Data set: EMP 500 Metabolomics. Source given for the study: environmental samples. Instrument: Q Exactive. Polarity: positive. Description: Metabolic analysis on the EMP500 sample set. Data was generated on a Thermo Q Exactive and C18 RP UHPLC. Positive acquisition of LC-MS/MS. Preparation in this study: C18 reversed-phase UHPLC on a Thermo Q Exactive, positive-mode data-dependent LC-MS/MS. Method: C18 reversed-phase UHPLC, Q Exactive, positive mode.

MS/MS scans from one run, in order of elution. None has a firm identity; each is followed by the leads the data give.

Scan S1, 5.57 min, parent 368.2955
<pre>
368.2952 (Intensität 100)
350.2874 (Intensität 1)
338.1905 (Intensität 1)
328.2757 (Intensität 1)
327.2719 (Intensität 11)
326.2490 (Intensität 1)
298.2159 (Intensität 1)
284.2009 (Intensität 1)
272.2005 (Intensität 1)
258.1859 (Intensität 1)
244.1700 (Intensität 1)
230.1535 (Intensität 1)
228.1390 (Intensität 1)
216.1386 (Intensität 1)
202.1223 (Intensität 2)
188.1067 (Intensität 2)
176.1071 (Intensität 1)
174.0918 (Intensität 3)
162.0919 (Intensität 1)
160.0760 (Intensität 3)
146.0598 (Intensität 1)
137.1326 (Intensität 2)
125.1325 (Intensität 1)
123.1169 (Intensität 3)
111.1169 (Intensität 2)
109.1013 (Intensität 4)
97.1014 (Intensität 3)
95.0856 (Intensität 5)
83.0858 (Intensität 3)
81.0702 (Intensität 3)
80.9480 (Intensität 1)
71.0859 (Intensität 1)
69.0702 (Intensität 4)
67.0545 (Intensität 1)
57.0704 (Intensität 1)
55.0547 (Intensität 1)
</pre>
Ion formula probably C25H38NO+.
Fragment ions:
m/z 368.2952 C25H38NO+ (precursor)
m/z 326.2490 C22H32NO+
m/z 298.2159 C20H28NO+
m/z 284.2009 C19H26NO+
m/z 272.2005 C18H26NO+
m/z 258.1859 C17H24NO+
m/z 244.1700 C16H22NO+
m/z 230.1535 C15H20NO+
m/z 228.1390 C15H18NO+
m/z 216.1386 C14H18NO+
m/z 202.1223 C13H16NO+
m/z 188.1067 C12H14NO+
m/z 176.1071 C11H14NO+
m/z 174.0918 C11H12NO+
m/z 162.0919 C10H12NO+
m/z 160.0760 C10H10NO+
m/z 146.0598 C9H8NO+
m/z 137.1326 C10H17+
m/z 125.1325 C9H17+
m/z 123.1169 C9H15+
m/z 111.1169 C8H15+
m/z 109.1013 C8H13+
m/z 97.1014 C7H13+
m/z 95.0856 C7H11+
m/z 83.0858 C6H11+
m/z 81.0702 C6H9+
m/z 71.0859 C5H11+
m/z 69.0702 C5H9+
m/z 67.0545 C5H7+
m/z 57.0704 C4H9+
m/z 55.0547 C4H7+

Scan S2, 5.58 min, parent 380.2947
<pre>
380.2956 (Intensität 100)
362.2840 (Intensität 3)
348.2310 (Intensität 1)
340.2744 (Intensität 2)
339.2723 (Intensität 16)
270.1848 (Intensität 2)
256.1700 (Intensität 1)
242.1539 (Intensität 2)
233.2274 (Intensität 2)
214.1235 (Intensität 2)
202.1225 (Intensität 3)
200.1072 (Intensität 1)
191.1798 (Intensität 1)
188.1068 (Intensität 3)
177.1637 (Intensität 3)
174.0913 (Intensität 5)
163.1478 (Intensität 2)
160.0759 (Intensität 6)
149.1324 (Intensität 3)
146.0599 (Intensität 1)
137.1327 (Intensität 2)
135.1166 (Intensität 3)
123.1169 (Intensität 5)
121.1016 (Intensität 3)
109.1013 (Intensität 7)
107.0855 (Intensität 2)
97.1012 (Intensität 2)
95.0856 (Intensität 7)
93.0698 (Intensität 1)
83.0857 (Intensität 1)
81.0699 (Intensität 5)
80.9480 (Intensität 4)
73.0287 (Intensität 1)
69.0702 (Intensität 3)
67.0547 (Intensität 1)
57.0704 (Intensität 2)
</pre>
Ion formula probably C26H38NO+.
Fragment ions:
m/z 380.2956 C26H38NO+ (precursor)
m/z 362.2840 C26H36N+
m/z 270.1848 C18H24NO+
m/z 256.1700 C17H22NO+
m/z 242.1539 C16H20NO+
m/z 233.2274 C17H29+
m/z 214.1235 C14H16NO+
m/z 202.1225 C13H16NO+
m/z 200.1072 C13H14NO+
m/z 191.1798 C14H23+
m/z 188.1068 C12H14NO+
m/z 177.1637 C13H21+
m/z 174.0913 C11H12NO+
m/z 163.1478 C12H19+
m/z 160.0759 C10H10NO+
m/z 149.1324 C11H17+
m/z 146.0599 C9H8NO+
m/z 137.1327 C10H17+
m/z 135.1166 C10H15+
m/z 123.1169 C9H15+
m/z 121.1016 C9H13+
m/z 109.1013 C8H13+
m/z 107.0855 C8H11+
m/z 97.1012 C7H13+
m/z 95.0856 C7H11+
m/z 93.0698 C7H9+
m/z 83.0857 C6H11+
m/z 81.0699 C6H9+
m/z 69.0702 C5H9+
m/z 67.0547 C5H7+
m/z 57.0704 C4H9+

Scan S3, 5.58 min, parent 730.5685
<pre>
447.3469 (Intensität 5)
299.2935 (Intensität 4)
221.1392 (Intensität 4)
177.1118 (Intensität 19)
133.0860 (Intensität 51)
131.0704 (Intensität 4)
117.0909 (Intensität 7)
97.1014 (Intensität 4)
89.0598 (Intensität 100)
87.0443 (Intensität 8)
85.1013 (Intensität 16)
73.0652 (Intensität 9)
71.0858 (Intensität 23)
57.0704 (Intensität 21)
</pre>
[M+NH4]+ of C37H76O12; a weak lead is CCCCCCCCCCCCCCCOCCOCCOCCOCCOCCOCCOCCOCCOCCOCCOCCO or something close to it.
Fragment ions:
m/z 221.1392 C10H21O5+
m/z 177.1118 C8H17O4+
m/z 133.0860 C6H13O3+
m/z 117.0909 C6H13O2+
m/z 97.1014 C7H13+
m/z 89.0598 C4H9O2+
m/z 87.0443 C4H7O2+
m/z 85.1013 C6H13+
m/z 73.0652 C4H9O+
m/z 71.0858 C5H11+
m/z 57.0704 C4H9+
Possible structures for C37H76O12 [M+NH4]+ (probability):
CCCCCCCCCCCCCCCOCCOCCOCCOCCOCCOCCOCCOCCOCCOCCOCCO 50%
not listed 50%
